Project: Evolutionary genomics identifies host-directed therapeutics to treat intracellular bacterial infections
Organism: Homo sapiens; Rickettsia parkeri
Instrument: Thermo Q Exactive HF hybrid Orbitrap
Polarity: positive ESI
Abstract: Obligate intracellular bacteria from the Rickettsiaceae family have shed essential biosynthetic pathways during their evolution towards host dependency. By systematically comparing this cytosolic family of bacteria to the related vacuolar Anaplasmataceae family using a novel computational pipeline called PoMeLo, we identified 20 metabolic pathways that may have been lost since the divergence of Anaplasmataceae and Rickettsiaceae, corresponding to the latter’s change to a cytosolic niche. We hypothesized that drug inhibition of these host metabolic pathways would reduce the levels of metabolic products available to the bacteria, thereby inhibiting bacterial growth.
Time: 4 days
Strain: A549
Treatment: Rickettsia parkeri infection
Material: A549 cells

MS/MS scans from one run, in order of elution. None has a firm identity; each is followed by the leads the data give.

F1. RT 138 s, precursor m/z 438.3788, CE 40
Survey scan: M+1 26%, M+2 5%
57.0709  129 (C4H9+) | 71.0865  63 (C5H11+) | 85.1026  58 (C6H13+) | 89.0606  898 | 102.1288  107 | 133.0860  478 | 140.9030  52 | 177.1124  77 | 195.1246  67 (C8H19O5+) | 239.1491  999 | 301.7707  68 | 301.8042  139
What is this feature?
Ion C23H52NO6+, likely [M+NH4]+ of C23H48O6; structure open. Likely class: Organooxygen compounds. Estimated probability 0.87.
Structure candidates for C23H48O6 [M+NH4]+, most likely first: 2-[2-[2-[2-(2-tridecoxyethoxy)ethoxy]ethoxy]ethoxy]ethanol, CCCCCCCCCCCCCOCCOCCOCCOCCOCCO, p=0.20; CCCCCCCCCCCC(C)OCCOCCOCCOCCOCCO (in silico), p=0.11; something else, p=0.69

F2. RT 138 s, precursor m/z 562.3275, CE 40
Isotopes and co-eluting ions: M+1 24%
60.0821  128 (C3H10N+) | 69.0080  123 | 86.0972  221 (C5H12N+) | 88.1127  160 (C5H14N+) | 104.1075  999 (C5H14NO+) | 244.0245  120 | 285.7366  128 | 292.7701  117 | 301.7850  211 | 346.1586  127 | 503.2574  168 (C23H45KO7P+) | 562.3218  247
Which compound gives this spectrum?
Tentatively the lipid LPC 18:0 (C26H54NO7P, [M+K]+). Estimated probability 0.53.

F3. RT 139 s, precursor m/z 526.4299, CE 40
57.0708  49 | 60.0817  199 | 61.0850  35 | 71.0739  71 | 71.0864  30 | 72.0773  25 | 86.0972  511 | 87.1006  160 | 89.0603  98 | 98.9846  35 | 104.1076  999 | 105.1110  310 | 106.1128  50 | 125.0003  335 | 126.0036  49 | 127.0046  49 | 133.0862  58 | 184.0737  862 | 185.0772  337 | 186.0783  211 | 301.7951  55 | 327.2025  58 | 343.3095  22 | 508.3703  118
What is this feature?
Small ions: 104.1076 C5H14NO+, 89.0603 C4H9O2+, 86.0972 C5H12N+, 60.0817 C3H10N+. Commonly read as 104.1076 (choline), though other structures fit. The spectrum may be mixed.

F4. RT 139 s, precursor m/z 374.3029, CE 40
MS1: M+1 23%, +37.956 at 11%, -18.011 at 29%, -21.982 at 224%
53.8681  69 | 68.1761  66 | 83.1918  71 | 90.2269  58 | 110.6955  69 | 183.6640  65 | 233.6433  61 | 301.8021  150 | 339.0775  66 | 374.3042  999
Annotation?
Ion formula C22H41NNaO2+; adduct and structure open. This ion alone may not settle the call.

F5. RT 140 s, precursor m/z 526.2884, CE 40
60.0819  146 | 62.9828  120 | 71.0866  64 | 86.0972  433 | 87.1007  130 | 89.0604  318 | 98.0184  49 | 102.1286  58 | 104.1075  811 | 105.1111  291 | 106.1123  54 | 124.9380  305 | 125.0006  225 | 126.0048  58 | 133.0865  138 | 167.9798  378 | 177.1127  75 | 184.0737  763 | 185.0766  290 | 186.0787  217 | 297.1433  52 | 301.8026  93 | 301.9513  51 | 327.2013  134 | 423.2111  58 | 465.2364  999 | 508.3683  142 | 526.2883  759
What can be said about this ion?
Small ions: 133.0865 C6H13O3+, 104.1075 C5H14NO+, 102.1286 C6H16N+, 89.0604 C4H9O2+, 86.0972 C5H12N+. Commonly read as 104.1075 (choline), 89.0604 (polyethylene glycol unit), though other structures fit. The spectrum may be mixed.

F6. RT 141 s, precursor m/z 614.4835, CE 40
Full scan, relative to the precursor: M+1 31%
57.0712  221 (C4H9+) | 89.0608  999 (C4H9O2+) | 102.9486  218 | 131.9972  222 | 133.0865  578 (C6H13O3+) | 177.1128  333 (C8H17O4+) | 301.8052  435 | 370.1963  242 | 527.5818  273
Best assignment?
Ion C31H68NO10+, likely [M+NH4]+ of C31H64O10; structure open. Likely class: Organooxygen compounds. Estimated probability 0.86.
Structure candidates for C31H64O10 [M+NH4]+, most likely first: CCCCCCCCCCCCCOCCOCCOCCOCCOCCOCCOCCOCCOCCO, p=0.43; CCCCCCCOCCOCCOCCOCCOCCOCCOCCOCCOCCOCCCCCC, p=0.07; something else, p=0.50

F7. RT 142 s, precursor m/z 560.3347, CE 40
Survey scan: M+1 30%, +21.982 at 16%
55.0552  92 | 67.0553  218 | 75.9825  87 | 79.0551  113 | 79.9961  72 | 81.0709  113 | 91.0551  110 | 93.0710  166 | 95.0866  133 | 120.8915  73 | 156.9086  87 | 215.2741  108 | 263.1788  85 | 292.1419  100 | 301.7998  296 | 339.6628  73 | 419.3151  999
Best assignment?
Tentative composition C28H51NO8P+. This scan alone may not settle the call.

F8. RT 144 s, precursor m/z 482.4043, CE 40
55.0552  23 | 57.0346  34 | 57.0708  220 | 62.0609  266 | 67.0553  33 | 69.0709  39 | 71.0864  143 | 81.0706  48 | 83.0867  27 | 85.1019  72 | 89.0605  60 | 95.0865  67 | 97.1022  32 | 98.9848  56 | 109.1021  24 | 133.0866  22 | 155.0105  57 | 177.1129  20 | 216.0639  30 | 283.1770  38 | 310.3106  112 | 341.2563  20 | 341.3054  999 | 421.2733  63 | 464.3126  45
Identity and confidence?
Ion formula C25H56NO7+; adduct and structure open. This scan alone may not settle the call. Some main peaks are unassigned, so the spectrum may be mixed. The spectrum may be mixed.

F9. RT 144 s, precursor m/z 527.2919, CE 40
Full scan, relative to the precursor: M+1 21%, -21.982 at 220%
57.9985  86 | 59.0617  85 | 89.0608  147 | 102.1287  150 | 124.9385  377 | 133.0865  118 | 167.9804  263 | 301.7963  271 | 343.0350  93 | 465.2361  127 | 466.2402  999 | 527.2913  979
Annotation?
Small ions: 133.0865 C6H13O3+, 102.1287 C6H16N+, 89.0608 C4H9O2+.

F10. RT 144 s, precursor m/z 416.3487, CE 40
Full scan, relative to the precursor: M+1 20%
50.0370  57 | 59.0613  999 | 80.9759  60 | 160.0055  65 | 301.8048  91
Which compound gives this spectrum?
Small ions: 59.0613 C2H7N2+. Candidate ion formulas, none certain: C22H46N3O4+ 0.37.

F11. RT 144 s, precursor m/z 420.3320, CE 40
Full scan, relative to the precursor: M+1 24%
57.0708  299 (C4H9+ (*CCCC)) | 73.0293  72 (C3H5O2+) | 171.1383  999 (C10H19O2+ (*CCOC(=O)C(CC)CCCC)) | 301.7927  76
Identity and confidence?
[M+NH4]+ of C22H42O6, probably Triethylene glycol bis(2-ethylhexanoate), CCCCC(CC)C(=O)OCCOCCOCCOC(=O)C(CC)CCCC. Estimated probability 0.86.
Structure candidates for C22H42O6 [M+NH4]+, most likely first: Triethylene glycol bis(2-ethylhexanoate), CCCCC(CC)C(=O)OCCOCCOCCOC(=O)C(CC)CCCC, p=0.86; something else, p=0.14

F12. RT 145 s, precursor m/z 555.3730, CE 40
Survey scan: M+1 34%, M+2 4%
81.0453  129 (C4H5N2+) | 122.0717  999 (C6H8N3+) | 126.0376  177 (C6H8NS+) | 211.8022  23 | 301.8045  37 | 390.2157  22 | 434.3077  112 (C29H40NO2+)
Which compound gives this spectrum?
Tentative composition C32H51N4O2S+. Likely class: Diazines. Estimated probability 0.64.
Structure candidates for C32H51N4O2S [M]+, most likely first: CCCCCC=CCC=CCCCCCCCCCC(=O)OCCc1sc[n+](Cc2cnc(C)nc2N)c1C (in silico), p=0.10; CCCCCC=CCC=CCCCCCCCCCC(=O)Nc1nc(C)ncc1C[n+]1csc(CCO)c1C (in silico), p=0.03; something else, p=0.87

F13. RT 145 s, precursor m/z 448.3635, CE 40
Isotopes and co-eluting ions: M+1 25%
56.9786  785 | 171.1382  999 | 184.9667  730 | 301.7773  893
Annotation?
Tentative composition C24H50NO6+. This scan alone may not settle the call. Some main peaks are unassigned, so the spectrum may be mixed.

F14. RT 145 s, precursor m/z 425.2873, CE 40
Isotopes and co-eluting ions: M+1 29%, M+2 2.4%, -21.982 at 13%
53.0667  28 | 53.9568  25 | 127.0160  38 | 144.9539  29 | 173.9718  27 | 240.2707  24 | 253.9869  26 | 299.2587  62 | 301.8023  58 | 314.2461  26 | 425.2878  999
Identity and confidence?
Ion formula C22H42NaO6+; adduct and structure open. This ion alone may not settle the call.

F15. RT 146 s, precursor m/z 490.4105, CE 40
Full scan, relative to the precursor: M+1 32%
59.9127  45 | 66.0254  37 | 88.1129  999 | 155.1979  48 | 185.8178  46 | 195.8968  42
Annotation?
Small ions: 88.1129 C5H14N+. Candidate ion formulas, none certain: C27H56NO6+ 0.61.
